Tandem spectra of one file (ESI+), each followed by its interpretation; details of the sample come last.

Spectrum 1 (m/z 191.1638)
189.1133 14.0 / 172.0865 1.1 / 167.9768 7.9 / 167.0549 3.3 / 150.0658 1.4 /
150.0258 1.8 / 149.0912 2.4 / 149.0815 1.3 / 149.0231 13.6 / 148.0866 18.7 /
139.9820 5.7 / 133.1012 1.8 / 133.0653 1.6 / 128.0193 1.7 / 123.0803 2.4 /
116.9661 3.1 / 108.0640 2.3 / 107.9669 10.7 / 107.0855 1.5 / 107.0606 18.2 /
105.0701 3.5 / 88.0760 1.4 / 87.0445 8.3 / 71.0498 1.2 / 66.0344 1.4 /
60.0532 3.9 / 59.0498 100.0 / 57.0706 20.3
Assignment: Low-mass fragments fit 59.0498 C3H7O+. No formula scored well. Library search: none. Observed at 13.4 min.

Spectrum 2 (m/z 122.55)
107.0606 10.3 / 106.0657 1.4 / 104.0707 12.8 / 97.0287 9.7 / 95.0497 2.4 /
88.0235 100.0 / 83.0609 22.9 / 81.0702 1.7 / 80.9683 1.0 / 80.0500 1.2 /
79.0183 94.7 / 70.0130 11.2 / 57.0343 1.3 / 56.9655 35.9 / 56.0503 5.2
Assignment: No formula scored well. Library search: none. Observed at 13.5 min.

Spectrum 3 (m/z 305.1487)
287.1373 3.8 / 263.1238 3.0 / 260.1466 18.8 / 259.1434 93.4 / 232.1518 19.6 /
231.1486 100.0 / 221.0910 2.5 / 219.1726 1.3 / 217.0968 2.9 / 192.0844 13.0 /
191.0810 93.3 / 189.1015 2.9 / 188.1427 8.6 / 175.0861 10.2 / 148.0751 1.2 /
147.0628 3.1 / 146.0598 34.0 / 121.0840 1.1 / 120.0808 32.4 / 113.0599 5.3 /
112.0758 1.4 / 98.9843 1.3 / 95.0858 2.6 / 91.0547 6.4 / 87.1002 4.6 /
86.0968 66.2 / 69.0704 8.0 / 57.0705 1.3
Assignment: Low-mass fragments fit 120.0808 C8H10N+, 113.0599 C6H9O2+, 91.0547 C7H7+, 86.0968 C5H12N+, 69.0704 C5H9+. Possible markers: 120.0808 (phenylalanine immonium), 86.0968 (leucine or isoleucine immonium). No formula scored well. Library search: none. Observed at 13.5 min.

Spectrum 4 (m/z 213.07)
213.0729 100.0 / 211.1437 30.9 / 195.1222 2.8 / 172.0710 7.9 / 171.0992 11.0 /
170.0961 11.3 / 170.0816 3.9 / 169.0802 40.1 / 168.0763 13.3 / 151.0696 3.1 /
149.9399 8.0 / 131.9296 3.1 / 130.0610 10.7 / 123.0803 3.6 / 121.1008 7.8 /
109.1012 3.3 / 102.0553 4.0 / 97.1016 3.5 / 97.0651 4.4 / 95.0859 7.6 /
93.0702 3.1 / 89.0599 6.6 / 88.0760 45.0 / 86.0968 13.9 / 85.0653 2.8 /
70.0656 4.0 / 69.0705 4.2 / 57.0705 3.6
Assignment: Low-mass fragments fit 123.0803 C8H11O+, 109.1012 C8H13+, 102.0553 C4H8NO2+, 97.1016 C7H13+, 97.0651 C6H9O+, 95.0859 C7H11+, 93.0702 C7H9+, 88.0760 C4H10NO+, 86.0968 C5H12N+, 85.0653 C5H9O+, 70.0656 C4H8N+, 69.0705 C5H9+, 57.0705 C4H9+. Possible markers: 86.0968 (leucine or isoleucine immonium). No formula scored well. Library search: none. Observed at 13.5 min.

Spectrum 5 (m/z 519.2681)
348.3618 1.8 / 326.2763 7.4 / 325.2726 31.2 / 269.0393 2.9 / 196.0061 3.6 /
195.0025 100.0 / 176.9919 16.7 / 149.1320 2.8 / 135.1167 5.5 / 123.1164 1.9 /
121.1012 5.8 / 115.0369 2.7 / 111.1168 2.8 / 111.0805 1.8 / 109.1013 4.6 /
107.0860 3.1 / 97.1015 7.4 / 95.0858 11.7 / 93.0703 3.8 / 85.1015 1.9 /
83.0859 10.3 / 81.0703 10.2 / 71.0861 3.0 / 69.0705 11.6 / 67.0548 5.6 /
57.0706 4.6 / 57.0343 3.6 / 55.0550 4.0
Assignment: Low-mass fragments fit 135.1167 C10H15+, 121.1012 C9H13+, 97.1015 C7H13+, 95.0858 C7H11+, 83.0859 C6H11+, 81.0703 C6H9+, 69.0705 C5H9+, 67.0548 C5H7+. No formula scored well. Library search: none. Observed at 13.5 min.

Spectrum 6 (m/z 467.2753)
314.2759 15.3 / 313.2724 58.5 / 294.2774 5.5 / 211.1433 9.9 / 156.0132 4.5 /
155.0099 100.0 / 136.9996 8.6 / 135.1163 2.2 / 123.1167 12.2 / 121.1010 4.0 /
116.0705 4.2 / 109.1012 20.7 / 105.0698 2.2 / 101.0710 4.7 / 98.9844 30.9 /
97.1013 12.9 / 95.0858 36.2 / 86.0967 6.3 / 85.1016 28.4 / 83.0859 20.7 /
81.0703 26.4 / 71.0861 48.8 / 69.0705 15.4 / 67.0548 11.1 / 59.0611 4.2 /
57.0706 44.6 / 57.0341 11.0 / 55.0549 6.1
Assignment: Low-mass fragments fit 123.1167 C9H15+, 109.1012 C8H13+, 97.1013 C7H13+, 95.0858 C7H11+, 86.0967 C5H12N+, 85.1016 C6H13+, 83.0859 C6H11+, 81.0703 C6H9+, 71.0861 C5H11+, 69.0705 C5H9+, 67.0548 C5H7+, 57.0341 C3H5O+, 55.0549 C4H7+. No formula scored well. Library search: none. Observed at 13.6 min.

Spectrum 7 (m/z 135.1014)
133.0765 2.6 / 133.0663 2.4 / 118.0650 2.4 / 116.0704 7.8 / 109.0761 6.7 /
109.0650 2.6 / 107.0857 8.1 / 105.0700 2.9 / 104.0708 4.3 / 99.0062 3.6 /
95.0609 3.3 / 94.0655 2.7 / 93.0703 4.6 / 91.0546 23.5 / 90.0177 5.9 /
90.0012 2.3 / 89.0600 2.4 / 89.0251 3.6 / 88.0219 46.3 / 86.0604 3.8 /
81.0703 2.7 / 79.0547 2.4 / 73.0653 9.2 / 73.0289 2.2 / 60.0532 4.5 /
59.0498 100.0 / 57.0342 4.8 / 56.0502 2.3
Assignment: Low-mass fragments fit 73.0653 C4H9O+, 59.0498 C3H7O+. No formula scored well. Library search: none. Observed at 13.6 min.

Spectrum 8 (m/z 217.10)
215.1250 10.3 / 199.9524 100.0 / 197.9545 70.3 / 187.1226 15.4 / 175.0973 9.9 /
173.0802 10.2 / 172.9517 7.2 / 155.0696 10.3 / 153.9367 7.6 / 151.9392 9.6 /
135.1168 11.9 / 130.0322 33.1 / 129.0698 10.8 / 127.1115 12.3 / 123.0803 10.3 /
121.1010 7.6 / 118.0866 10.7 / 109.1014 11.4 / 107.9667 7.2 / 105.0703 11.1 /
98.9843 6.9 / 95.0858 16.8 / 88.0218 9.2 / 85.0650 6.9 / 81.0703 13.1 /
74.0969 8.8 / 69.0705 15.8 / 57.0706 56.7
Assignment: Low-mass fragments fit 135.1168 C10H15+, 129.0698 C10H9+, 123.0803 C8H11O+, 121.1010 C9H13+, 118.0866 C5H12NO2+, 109.1014 C8H13+, 95.0858 C7H11+, 85.0650 C5H9O+, 81.0703 C6H9+, 74.0969 C4H12N+, 69.0705 C5H9+. No formula scored well. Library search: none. Observed at 13.6 min.

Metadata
Source: Nostoc punctiforme
Instrument: Q Exactive
Preparation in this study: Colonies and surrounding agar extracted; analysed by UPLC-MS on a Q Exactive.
Sample metadata: strain: ATCC 29133 (PCC 73102); genotype: pks2 knockout; medium: BG11 agar (with nitrogen); extract: colony and surrounding agar
Dataset: Nostoc punctiforme ATCC 29133
